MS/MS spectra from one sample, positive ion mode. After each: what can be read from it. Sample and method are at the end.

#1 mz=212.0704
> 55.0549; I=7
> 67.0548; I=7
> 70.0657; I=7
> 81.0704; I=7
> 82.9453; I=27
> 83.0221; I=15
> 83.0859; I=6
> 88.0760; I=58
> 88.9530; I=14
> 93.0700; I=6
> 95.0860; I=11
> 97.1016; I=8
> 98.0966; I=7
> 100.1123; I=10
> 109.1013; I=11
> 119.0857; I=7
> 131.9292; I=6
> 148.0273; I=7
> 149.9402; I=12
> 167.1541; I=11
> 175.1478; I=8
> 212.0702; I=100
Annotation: Fragments with one fitting formula: 119.0857 C9H11+, 100.1123 C6H14N+, 98.0966 C6H12N+, 93.0700 C7H9+, 88.0760 C4H10NO+. No formula scored well. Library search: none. RT = 254 s

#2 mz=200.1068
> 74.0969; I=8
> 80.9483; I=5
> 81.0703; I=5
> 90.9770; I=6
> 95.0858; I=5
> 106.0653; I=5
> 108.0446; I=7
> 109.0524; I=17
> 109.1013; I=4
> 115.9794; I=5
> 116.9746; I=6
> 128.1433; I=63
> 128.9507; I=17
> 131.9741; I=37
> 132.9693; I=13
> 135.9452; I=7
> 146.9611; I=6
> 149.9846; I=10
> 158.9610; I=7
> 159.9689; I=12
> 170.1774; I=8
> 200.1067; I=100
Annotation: Ion formula probably C13H14NO+. Another ion of the same compound would help confirm this. Some main peaks are unassigned, so the spectrum may be mixed. RT = 259 s

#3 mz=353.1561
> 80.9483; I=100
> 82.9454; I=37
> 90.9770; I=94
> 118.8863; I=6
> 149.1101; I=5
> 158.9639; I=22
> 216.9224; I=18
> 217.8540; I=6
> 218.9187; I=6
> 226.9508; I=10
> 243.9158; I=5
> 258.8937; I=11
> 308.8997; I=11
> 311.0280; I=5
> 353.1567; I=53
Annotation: Ion formula probably C16H26NaO7+. Another ion of the same compound would help confirm this. Some main peaks are unassigned, so the spectrum may be mixed. RT = 258 s

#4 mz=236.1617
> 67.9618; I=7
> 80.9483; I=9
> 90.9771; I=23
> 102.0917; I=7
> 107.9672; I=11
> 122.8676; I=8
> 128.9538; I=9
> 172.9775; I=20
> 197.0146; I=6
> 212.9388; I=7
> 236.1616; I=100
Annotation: Likely inorganic or metal-containing ion. This scan alone may not settle the call. RT = 228 s

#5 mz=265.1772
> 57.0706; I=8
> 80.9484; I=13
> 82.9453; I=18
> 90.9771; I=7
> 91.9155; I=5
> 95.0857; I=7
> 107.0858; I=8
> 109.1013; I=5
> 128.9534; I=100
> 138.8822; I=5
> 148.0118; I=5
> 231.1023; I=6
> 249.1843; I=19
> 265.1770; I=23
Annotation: Fragments with one fitting formula: 109.1013 C8H13+, 95.0857 C7H11+. No formula scored well. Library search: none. RT = 263 s

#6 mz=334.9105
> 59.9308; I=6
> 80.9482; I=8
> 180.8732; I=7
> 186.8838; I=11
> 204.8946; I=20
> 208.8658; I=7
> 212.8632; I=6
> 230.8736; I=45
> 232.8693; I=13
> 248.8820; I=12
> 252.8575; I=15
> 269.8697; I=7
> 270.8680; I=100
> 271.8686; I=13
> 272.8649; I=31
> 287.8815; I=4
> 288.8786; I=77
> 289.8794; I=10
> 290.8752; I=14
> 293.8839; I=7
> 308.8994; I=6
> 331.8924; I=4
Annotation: Likely inorganic or metal-containing ion. RT = 501 s

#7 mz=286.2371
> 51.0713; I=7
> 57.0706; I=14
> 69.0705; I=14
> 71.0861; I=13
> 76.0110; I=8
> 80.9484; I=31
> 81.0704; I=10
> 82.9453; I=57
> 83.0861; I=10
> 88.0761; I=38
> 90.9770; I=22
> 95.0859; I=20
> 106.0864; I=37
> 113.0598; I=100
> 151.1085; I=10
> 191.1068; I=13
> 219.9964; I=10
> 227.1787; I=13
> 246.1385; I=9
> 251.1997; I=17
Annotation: Likely formula C16H31NO3 ([M+H]+, ion C16H32NO3+). RT = 268 s.
Peak formulas, by exact mass: 251.1997 C16H27O2+ | 113.0598 C6H9O2+ | 106.0864 C4H12NO2+ | 95.0859 C7H11+ | 88.0761 C4H10NO+ | 83.0861 C6H11+ | 81.0704 C6H9+ | 71.0861 C5H11+ | 69.0705 C5H9+ | 57.0706 C4H9+

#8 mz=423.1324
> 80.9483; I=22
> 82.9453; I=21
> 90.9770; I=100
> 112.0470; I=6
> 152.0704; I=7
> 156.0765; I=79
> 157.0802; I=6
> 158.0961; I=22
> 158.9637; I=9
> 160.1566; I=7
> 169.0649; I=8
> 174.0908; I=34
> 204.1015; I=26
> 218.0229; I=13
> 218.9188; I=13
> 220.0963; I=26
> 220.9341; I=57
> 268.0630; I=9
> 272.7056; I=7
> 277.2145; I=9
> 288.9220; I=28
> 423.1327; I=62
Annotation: Fragments with one fitting formula: 174.0908 C11H12NO+, 158.0961 C11H12N+, 156.0765 C6H10N3O2+, 152.0704 C8H10NO2+. No formula scored well. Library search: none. RT = 249 s

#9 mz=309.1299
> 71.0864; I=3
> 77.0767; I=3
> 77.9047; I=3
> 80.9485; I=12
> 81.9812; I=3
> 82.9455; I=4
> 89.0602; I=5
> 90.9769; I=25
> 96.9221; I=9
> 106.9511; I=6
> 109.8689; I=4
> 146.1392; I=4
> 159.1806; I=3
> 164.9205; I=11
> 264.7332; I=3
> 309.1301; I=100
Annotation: Ion formula probably C14H22NaO6+. Another ion of the same compound would help confirm this. RT = 259 s

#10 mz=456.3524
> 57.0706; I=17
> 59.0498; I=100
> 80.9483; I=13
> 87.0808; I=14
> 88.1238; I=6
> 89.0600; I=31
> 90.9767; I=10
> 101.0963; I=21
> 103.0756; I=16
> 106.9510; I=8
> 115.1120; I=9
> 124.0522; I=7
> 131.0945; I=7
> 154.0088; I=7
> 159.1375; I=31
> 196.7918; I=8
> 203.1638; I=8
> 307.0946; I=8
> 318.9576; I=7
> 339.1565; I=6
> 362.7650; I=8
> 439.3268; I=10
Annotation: Likely formula C22H46O8 ([M+NH4]+, ion C22H50NO8+). Class: Organooxygen compounds. RT = 261 s.
Peak formulas, by exact mass: 439.3268 C22H47O8+ | 203.1638 C11H23O3+ | 159.1375 C9H19O2+ | 115.1120 C7H15O+ | 103.0756 C5H11O2+ | 101.0963 C6H13O+ | 89.0600 C4H9O2+ | 87.0808 C5H11O+ | 59.0498 C3H7O+ | 57.0706 C4H9+

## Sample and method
Sample origin: Homo sapiens
Acquired on: Q Exactive
Study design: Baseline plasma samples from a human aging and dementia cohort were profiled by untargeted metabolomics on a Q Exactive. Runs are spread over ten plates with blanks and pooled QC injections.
Material: blood plasma
Project: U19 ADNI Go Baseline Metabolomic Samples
Keywords: plasma
